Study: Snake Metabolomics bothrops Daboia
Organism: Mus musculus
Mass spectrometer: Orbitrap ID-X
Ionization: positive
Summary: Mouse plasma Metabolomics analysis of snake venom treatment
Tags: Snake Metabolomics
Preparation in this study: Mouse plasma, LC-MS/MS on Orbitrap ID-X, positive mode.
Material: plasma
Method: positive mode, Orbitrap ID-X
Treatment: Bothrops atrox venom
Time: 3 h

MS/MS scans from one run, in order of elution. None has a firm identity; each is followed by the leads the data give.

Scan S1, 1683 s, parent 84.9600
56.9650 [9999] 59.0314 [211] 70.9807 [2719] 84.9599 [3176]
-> Reads as inorganic or metal-containing ion.

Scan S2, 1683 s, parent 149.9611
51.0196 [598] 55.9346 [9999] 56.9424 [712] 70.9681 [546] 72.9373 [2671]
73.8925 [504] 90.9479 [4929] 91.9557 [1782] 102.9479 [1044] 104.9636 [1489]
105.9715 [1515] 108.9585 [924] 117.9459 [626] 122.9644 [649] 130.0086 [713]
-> Reads as inorganic or metal-containing ion.

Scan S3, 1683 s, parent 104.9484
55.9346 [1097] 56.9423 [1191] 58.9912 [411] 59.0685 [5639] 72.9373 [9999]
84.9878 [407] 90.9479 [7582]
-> Reads as inorganic or metal-containing ion.

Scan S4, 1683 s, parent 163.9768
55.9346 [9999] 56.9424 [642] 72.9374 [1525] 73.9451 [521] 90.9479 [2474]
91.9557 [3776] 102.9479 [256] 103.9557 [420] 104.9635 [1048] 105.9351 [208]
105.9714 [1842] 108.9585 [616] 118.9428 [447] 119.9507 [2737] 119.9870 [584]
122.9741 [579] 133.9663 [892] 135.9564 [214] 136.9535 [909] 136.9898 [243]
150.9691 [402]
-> Reads as inorganic or metal-containing ion.

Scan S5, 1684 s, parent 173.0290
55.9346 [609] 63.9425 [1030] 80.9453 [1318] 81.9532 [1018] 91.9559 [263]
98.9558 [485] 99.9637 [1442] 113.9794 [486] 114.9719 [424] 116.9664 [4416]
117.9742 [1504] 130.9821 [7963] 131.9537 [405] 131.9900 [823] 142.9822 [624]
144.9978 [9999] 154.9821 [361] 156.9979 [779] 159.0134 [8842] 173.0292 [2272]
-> Reads as inorganic or metal-containing ion.

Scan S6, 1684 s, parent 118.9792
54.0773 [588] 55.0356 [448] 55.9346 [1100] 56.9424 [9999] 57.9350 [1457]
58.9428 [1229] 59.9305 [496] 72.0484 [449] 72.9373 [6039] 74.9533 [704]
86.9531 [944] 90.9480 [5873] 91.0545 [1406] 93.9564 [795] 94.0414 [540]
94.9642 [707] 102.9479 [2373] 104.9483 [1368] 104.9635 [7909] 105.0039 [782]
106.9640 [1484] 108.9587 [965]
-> Reads as inorganic or metal-containing ion.

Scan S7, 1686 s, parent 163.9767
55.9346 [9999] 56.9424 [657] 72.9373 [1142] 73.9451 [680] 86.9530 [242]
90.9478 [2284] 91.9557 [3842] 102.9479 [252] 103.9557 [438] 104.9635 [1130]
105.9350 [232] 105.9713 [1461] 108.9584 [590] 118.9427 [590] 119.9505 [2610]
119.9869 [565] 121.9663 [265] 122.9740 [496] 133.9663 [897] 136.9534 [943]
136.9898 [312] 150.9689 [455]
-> Reads as inorganic or metal-containing ion.

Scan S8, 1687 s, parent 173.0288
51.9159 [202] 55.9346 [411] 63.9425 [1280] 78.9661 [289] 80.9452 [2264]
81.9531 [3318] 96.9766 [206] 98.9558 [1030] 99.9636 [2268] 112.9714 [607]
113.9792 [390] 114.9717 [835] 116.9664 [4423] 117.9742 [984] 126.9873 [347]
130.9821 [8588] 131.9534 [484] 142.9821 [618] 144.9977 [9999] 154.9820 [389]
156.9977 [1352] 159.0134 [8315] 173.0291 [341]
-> Reads as inorganic or metal-containing ion.
